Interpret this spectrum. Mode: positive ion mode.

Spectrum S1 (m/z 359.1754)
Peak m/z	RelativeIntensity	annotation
115.0866	114	C5H11N2O+
116.0704	11	C5H10NO2+
168.0665	7
198.1432	6
213.8268	7
274.0864	18	C18H12NO2+
289.0970	259	C18H13N2O2+
303.0546	7
305.2570	10
323.2690	10
341.2816	10
346.4099	6
359.1753	999	C23H23N2O2+ precursor
Assignment: Ion formula probably C23H23N2O2+. Eluted at 3.9 min.

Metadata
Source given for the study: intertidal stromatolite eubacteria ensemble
MS platform: Q Exactive
Preparation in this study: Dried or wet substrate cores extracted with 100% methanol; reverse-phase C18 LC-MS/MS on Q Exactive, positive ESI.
Core depth: middle
Setting: Middle of pool
Material: stromatolite substrate core
Extract: methanol (100%)
Method: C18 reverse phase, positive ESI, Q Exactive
Time: day 2
Study: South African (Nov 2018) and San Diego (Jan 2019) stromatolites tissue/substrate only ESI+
